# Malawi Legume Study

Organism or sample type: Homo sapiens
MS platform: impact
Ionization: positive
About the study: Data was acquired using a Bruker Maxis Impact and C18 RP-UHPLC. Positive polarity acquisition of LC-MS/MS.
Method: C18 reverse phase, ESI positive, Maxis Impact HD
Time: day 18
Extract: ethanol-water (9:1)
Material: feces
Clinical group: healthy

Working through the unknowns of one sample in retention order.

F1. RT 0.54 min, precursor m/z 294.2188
**> 40 %** 206.118 [C12H16NO2+ loss of C4H12N2] 294.219 [C16H28N3O2+ precursor]
**10–40 %** 277.193 [C16H25N2O2+ loss of NH3] 278.202
**≤ 10 %** 77.036 107.050 [C7H7O+ loss of C9H21N3O] 108.044 [C6H6NO+ loss of C10H22N2O] 161.058 192.910 195.109 205.132 207.089 207.123 213.221 221.028 223.146 [C12H19N2O2+ loss of C4H9N] 224.146 230.942 235.891 240.054 272.918 276.812
Best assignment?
Ion C16H28N3O2+, likely [M+H]+ of C16H27N3O2; structure open. This scan alone may not settle the call.
Ranked candidates for C16H27N3O2 [M+H]+: NCCCCNCCCNC(=O)CCc1ccc(O)cc1 (in silico): 14% | NCCCNCCCCNC(=O)CCc1ccc(O)cc1 (in silico): 4% | none of these: 82%

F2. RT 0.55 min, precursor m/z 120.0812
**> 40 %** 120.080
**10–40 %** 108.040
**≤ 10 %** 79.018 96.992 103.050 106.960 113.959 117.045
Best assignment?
Tentative composition C8H10N+. This scan alone may not settle the call.

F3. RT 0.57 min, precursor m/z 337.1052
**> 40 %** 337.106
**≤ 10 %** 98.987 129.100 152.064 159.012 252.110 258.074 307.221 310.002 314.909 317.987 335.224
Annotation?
Tentative composition C18H18NaO5+. Another ion of the same compound would help confirm this.

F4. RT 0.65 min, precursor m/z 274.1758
**> 40 %** 157.134 [C8H17N2O+ loss of C4H7NO3] 185.130 [C9H17N2O2+ loss of C3H7NO2]
**10–40 %** 86.096 [C5H12N+ loss of C7H12N2O4] 185.097 203.137 224.922 233.124 250.022 253.028 274.179 [C12H24N3O4+ precursor]
**≤ 10 %** 114.037 157.017 158.124 170.083 172.091 189.005 221.902 227.940 231.117 237.025 257.113 257.239
What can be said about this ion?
Ion C12H24N3O4+, likely [M+H]+ of C12H23N3O4; structure open.
Ranked candidates for C12H23N3O4 [M+H]+: Ala-Leu-Ala, CC(C)CC(NC(=O)C(C)N)C(=O)NC(C)C(=O)O: 28% | Leu-Ala-Ala, CC(C)CC(N)C(=O)NC(C)C(=O)NC(C)C(=O)O: 10% | Ile-Ala-Ala, CCC(C)C(N)C(=O)NC(C)C(=O)NC(C)C(=O)O: 9% | Ala-Ile-Ala, CCC(C)C(NC(=O)C(C)N)C(=O)NC(C)C(=O)O: 8% | none of these: 45%

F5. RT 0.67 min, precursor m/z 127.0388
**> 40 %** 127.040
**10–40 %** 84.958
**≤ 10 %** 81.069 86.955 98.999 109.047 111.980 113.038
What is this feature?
Unassigned.

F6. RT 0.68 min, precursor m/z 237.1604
**> 40 %** 220.135 [C13H18NO2+ loss of NH3] 237.160 [C13H21N2O2+ precursor]
**10–40 %** 107.051
**≤ 10 %** 89.106 105.034 [C7H5O+ loss of C6H16N2O] 120.082 149.060 152.931 161.055 167.078 175.001 191.082 198.061 201.028 202.027 202.924 212.993 213.924 220.090 221.134 222.041 228.138
Which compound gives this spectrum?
Ion C13H21N2O2+, likely [M+H]+ of C13H20N2O2; structure open.
Ranked candidates for C13H20N2O2 [M+H]+: N-(4-aminobutyl)-3-(4-hydroxyphenyl)propanimidic acid, NCCCCNC(=O)CCc1ccc(O)cc1: 18% | none of these: 82%

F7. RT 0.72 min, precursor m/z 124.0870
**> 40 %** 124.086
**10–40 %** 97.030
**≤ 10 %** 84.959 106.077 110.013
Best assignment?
Ion C6H10N3+, likely [M+H]+ of C6H9N3; structure open.

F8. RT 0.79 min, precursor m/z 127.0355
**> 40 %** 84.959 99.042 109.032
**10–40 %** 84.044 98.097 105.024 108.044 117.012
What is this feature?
Reads as inorganic or metal-containing ion. This scan alone may not settle the call.

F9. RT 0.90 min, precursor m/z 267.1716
**> 40 %** 267.171 [C14H23N2O3+ precursor]
**10–40 %** 137.061 [C8H9O2+ loss of C6H14N2O] 250.146 251.151
**≤ 10 %** 84.082 [C5H10N+ loss of C9H13NO3] 86.084 87.105 112.083 122.072 122.849 137.122 138.063 166.066 179.071 [C10H11O3+ loss of C4H12N2] 192.032 202.933 209.846 216.106 217.990 220.024 227.016 264.111
What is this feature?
Tentative composition C14H23N2O3+.
Ranked candidates for C14H22N2O3 [M+H]+: COc1cc(CCC(=O)NCCCCN)ccc1O: 20% | none of these: 80%

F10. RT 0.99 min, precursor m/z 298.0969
**> 40 %** 136.062 [C5H6N5+ loss of C6H10O3S]
**10–40 %** 209.010 298.101
**≤ 10 %** 84.054 120.036 129.103 [C6H13N2O+ loss of C5H3N3O2S] 137.103 145.027 155.003 167.145 168.933 204.064 207.125 [C10H15N4O+ loss of CHNO2S] 225.097 [C9H13N4O3+ loss of C2H3NS] 239.252 251.244 254.006 255.036 257.225 279.170 281.136 292.990
What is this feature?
[M+H]+ of C11H15N5O3S; best candidate, uncertain: 5'-methylthioadenosine, CSCC1OC(n2cnc3c(N)ncnc32)C(O)C1O. Likely class: 5'-deoxyribonucleosides.
Ranked candidates for C11H15N5O3S [M+H]+: 5'-methylthioadenosine, CSCC1OC(n2cnc3c(N)ncnc32)C(O)C1O: 58% | none of these: 42%

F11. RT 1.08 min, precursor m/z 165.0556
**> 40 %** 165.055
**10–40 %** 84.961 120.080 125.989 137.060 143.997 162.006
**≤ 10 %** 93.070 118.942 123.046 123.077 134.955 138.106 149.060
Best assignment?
Losses from the precursor: CO to 137.060. By mass alone: 93.070 C7H9+.

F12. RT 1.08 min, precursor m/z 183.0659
**> 40 %** 137.060 [C8H9O2+ loss of CH2O2] 165.054 [C9H9O3+ loss of H2O]
**10–40 %** 89.051 97.968 109.064 [C7H9O+ loss of C2H2O3] 110.071 111.044 [C6H7O2+ loss of C3H4O2] 123.044 [C7H7O2+ loss of C2H4O2] 123.086 124.041 124.055 143.144 159.005 159.971 171.037
**≤ 10 %** 95.085 [C7H11+ loss of C2O4] 113.963 120.983 132.937 138.066 141.962 177.980
What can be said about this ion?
Ion C9H11O4+, likely [M+H]+ of C9H10O4; structure open. This scan alone may not settle the call.
Ranked candidates for C9H10O4 [M+H]+: 3,5-Dihydroxyphenylpropionoic acid, O=C(O)CCc1cc(O)cc(O)c1: 30% | Dihydrocaffeic acid, O=C(O)CCc1ccc(O)c(O)c1: 5% | none of these: 65%

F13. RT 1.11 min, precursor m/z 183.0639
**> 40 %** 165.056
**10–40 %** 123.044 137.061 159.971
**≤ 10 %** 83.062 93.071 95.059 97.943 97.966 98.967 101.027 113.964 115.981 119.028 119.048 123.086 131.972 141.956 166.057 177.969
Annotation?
Composition C9H11O4+; not identified further. This scan alone may not settle the call.

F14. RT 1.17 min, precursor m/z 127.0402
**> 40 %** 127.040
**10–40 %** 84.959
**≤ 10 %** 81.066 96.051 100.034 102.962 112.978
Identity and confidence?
Tentative composition C6H7O3+. This scan alone may not settle the call.

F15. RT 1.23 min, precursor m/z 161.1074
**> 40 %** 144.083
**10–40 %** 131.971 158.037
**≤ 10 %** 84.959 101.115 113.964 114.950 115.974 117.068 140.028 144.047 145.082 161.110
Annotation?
Tentative composition C10H13N2+. This scan alone may not settle the call.

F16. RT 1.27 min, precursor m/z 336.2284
**> 40 %** 336.229 [C18H30N3O3+ precursor]
**10–40 %** 206.119 [C12H16NO2+ loss of C6H14N2O]
**≤ 10 %** 100.075 [C5H10NO+] 112.117 113.118 159.119 163.030 168.979 190.910 194.058 [C8H8N3O3+ loss of C10H22] 207.116 [C16H15+ loss of C2H15N3O3] 207.211 [C15H27+ loss of C3H3N3O3] 212.915 219.019 259.953 272.081 277.883 292.920 293.056 311.140 314.141 331.215
Best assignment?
Ion C18H30N3O3+, likely [M+H]+ of C18H29N3O3; structure open. Likely class: Phenols. This scan alone may not settle the call.
Ranked candidates for C18H29N3O3 [M+H]+: CC(=O)NCCCCNCCCNC(=O)CCc1ccc(O)cc1 (in silico): 18% | none of these: 82%

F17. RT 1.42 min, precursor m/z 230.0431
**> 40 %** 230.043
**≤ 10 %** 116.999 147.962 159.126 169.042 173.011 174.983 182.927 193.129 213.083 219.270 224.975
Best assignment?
Composition C10H9NNaO4+; not identified further. Another ion of the same compound would help confirm this.

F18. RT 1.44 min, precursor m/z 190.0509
**> 40 %** 162.056 [C9H8NO2+ loss of CO]
**10–40 %** 167.970
**≤ 10 %** 105.017 124.995 125.098 134.060 [C8H8NO+ loss of C2O2] 138.007 148.037 163.025 163.118
Which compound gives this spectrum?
Ion C10H8NO3+, likely [M+H]+ of C10H7NO3; structure open.
Ranked candidates for C10H7NO3 [M+H]+: Kynurenic acid, O=C(O)c1cc(=O)c2ccccc2[nH]1: 46% | none of these: 54%

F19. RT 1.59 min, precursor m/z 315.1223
**> 40 %** 149.060 [C9H9O2+ loss of C9H10O3]
**10–40 %** 105.034 [C7H5O+] 150.064
**≤ 10 %** 99.985 152.026 152.953 162.057 163.055 182.974 216.914 230.079 239.129 256.930 263.939 266.197 270.969 273.006 285.268 298.156 299.267 313.011 313.240
Which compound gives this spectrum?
Tentative composition C18H19O5+. This scan alone may not settle the call.

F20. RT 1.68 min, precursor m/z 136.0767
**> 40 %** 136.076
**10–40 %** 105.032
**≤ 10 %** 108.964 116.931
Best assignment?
Tentative composition C8H10NO+. This scan alone may not settle the call.

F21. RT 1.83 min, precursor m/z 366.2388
**> 40 %** 366.240 [C19H32N3O4+ precursor]
**10–40 %** 137.058 236.127 [C13H18NO3+ loss of C6H14N2O]
**≤ 10 %** 125.108 [C7H13N2+] 138.065 140.064 177.089 201.124 [C9H17N2O3+ loss of C10H15NO] 221.103 237.133 250.149 285.294 290.979 302.996 319.934 324.976 337.393 339.229 [C18H31N2O4+ loss of HCN] 347.972 349.168 349.221 349.238
What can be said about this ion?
Ion C19H32N3O4+, likely [M+H]+ of C19H31N3O4; structure open. Likely class: Phenols. This scan alone may not settle the call.
Ranked candidates for C19H31N3O4 [M+H]+: COc1cc(CCC(=O)NCCCNCCCCNC(C)=O)ccc1O (in silico): 18% | none of these: 82%

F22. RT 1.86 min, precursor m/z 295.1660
**> 40 %** 136.076 [C8H10NO+ loss of C7H13NO3]
**10–40 %** 137.078 295.167 [C15H23N2O4+ precursor]
**≤ 10 %** 81.032 86.103 91.054 [C7H7+] 118.066 [C8H8N+ loss of C7H15NO4] 122.096 [C8H12N+ loss of C7H11NO4] 132.117 163.015 164.118 166.050 [C8H8NO3+ loss of C7H15NO] 198.043 206.123 231.091 237.068 259.187 262.065 268.945 278.143 279.061 291.015
Which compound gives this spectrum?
Tentatively H-Tyr-Leu-OH, CC(C)CC(NC(=O)C(N)Cc1ccc(O)cc1)C(=O)O or a related isomer (C15H22N2O4, [M+H]+). Likely class: Carboxylic acids and derivatives.
Ranked candidates for C15H22N2O4 [M+H]+: H-Tyr-Leu-OH, CC(C)CC(NC(=O)C(N)Cc1ccc(O)cc1)C(=O)O: 15% | none of these: 85%
